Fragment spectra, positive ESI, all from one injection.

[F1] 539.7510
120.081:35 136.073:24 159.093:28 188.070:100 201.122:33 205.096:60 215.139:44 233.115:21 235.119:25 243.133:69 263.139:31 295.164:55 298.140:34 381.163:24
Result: Low-mass fragments fit 120.081 C8H10N+. Commonly read as 120.081 (phenylalanine immonium), though other structures fit. No formula scored well. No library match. Retention 224 s.

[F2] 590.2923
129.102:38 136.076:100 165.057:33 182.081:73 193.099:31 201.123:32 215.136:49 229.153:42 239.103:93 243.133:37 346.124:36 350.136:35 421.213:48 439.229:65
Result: Low-mass fragments fit 136.076 C8H10NO+, 129.102 C6H13N2O+. Commonly read as 136.076 (tyrosine immonium), though other structures fit. No formula scored well. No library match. Retention 214 s.

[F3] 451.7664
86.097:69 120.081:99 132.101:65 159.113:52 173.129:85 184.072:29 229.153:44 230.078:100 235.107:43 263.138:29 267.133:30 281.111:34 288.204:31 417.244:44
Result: Low-mass fragments fit 159.113 C7H15N2O2+, 86.097 C5H12N+. No formula scored well. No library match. Retention 227 s.

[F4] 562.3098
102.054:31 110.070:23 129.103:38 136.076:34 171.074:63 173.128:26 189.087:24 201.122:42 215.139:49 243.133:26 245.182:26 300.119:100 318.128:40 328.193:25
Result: Best ion formula, uncertain: C24H44N5O10+. Estimated probability 0.72. Retention 214 s.
Annotated peaks: 318.128 = C12H20N3O7+; 300.119 = C12H18N3O6+; 243.133 = C11H19N2O4+; 215.139 = C10H19N2O3+; 189.087 = C7H13N2O4+; 173.128 = C8H17N2O2+; 171.074 = C5H9N5O2+•; 136.076 = C8H10NO+; 129.103 = C6H13N2O+; 110.070 = C5H8N3+; 102.054 = C4H8NO2+

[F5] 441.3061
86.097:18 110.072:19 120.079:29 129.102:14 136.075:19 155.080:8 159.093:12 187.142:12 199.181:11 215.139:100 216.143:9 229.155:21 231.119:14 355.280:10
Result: Likely formula C22H40N4O5 ([M+H]+, ion C22H41N4O5+). A better scan would help confirm this. Estimated probability 0.92. Retention 217 s.
Annotated peaks: 229.155 = C11H21N2O3+; 215.139 = C10H19N2O3+; 155.080 = C7H11N2O2+; 136.075 = C8H10NO+; 129.102 = C6H13N2O+; 86.097 = C5H12N+

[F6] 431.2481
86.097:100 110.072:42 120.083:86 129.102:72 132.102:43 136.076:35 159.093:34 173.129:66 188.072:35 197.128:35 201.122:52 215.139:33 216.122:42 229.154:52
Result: Low-mass fragments fit 132.102 C6H14NO2+, 129.102 C6H13N2O+, 86.097 C5H12N+. Commonly read as 86.097 (leucine or isoleucine immonium), though other structures fit. No formula scored well. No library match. Retention 214 s.

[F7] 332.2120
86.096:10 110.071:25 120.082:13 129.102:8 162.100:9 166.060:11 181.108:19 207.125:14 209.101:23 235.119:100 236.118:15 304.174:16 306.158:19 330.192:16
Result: Low-mass fragments fit 129.102 C6H13N2O+, 110.071 C5H8N3+, 86.096 C5H12N+. Commonly read as 110.071 (histidine immonium), though other structures fit. No formula scored well. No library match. Retention 222 s.

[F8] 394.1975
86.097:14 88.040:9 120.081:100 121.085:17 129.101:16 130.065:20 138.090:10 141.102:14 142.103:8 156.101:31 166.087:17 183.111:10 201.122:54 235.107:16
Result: [M+H]+ of C19H27N3O6; a weak lead is Leu-Phe-Asp, CC(C)CC(N)C(=O)NC(Cc1ccccc1)C(=O)NC(CC(=O)O)C(=O)O or something close to it. Estimated probability 0.52. Retention 224 s.
Annotated peaks: 235.107 = C12H15N2O3+; 201.122 = C9H17N2O3+; 183.111 = C9H15N2O2+; 156.101 = C8H14NO2+; 141.102 = C7H13N2O+; 130.065 = C9H8N+; 129.101 = C6H13N2O+; 120.081 = C8H10N+; 88.040 = C3H6NO2+

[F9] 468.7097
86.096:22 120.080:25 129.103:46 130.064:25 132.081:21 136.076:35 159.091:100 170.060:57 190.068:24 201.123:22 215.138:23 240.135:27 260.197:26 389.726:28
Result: Low-mass fragments fit 159.091 C10H11N2+, 136.076 C8H10NO+, 132.081 C9H10N+, 120.080 C8H10N+, 86.096 C5H12N+. Commonly read as 159.091 (tryptophan immonium), 136.076 (tyrosine immonium), 120.080 (phenylalanine immonium), though other structures fit. No formula scored well. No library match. Retention 216 s.

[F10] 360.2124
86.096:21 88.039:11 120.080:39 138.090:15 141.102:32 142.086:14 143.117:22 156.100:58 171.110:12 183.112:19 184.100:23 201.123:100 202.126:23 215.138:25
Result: Best ion formula, uncertain: C16H30N3O6+. Estimated probability 0.51. Retention 215 s.
Annotated peaks: 215.138 = C10H19N2O3+; 201.123 = C9H17N2O3+; 184.100 = C12H12N2+•; 183.112 = C9H15N2O2+; 143.117 = C7H15N2O+; 142.086 = C7H12NO2+; 141.102 = C7H13N2O+; 138.090 = C8H12NO+; 120.080 = C8H10N+; 88.039 = C3H6NO2+; 86.096 = C5H12N+
Possible structures for C16H29N3O6 [M+H]+ (probability): Asp-Ile-Ile, CCC(C)C(NC(=O)C(NC(=O)C(N)CC(=O)O)C(C)CC)C(=O)O (0.14); Asp-Ile-Leu, CCC(C)C(NC(=O)C(N)CC(=O)O)C(=O)NC(CC(C)C)C(=O)O (0.09); Asp-Leu-Leu, CC(C)CC(NC(=O)C(CC(C)C)NC(=O)C(N)CC(=O)O)C(=O)O (0.06); Leu-Asp-Leu, CC(C)CC(N)C(=O)NC(CC(=O)O)C(=O)NC(CC(C)C)C(=O)O (0.05); Asp-Leu-Ile, CCC(C)C(NC(=O)C(CC(C)C)NC(=O)C(N)CC(=O)O)C(=O)O (0.04); other (0.62)

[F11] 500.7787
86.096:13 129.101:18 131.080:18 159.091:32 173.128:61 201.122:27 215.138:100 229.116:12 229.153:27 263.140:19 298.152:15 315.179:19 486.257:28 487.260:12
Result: Low-mass fragments fit 173.128 C8H17N2O2+, 159.091 C10H11N2+, 86.096 C5H12N+. Commonly read as 159.091 (tryptophan immonium), though other structures fit. No formula scored well. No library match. Retention 221 s.

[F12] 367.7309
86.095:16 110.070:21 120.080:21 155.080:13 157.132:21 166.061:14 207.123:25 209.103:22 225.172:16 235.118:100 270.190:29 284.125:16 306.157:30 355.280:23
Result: Low-mass fragments fit 120.080 C8H10N+. Commonly read as 120.080 (phenylalanine immonium), though other structures fit. No formula scored well. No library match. Retention 224 s.

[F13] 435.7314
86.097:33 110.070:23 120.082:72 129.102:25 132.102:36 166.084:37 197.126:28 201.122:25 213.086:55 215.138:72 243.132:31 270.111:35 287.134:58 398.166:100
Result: Low-mass fragments fit 132.102 C6H14NO2+, 129.102 C6H13N2O+. No formula scored well. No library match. Retention 223 s.

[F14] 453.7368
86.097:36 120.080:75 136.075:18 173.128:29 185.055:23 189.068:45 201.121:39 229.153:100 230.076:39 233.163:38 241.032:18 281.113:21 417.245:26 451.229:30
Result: Low-mass fragments fit 136.075 C8H10NO+, 120.080 C8H10N+, 86.097 C5H12N+. Commonly read as 136.075 (tyrosine immonium), 120.080 (phenylalanine immonium), 86.097 (leucine or isoleucine immonium), though other structures fit. No formula scored well. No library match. Retention 216 s.

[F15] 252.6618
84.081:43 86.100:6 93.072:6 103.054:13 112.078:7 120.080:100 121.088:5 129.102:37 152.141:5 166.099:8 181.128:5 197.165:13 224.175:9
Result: No formula scored well. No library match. Retention 216 s.

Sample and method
Species: Homo sapiens
Instrument: maXis
Material: sputum
Clinical group: cystic fibrosis
Method: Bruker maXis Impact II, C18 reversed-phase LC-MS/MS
Extract: ethyl acetate and methanol
Dataset: Longitudinal CF Sputum Samples
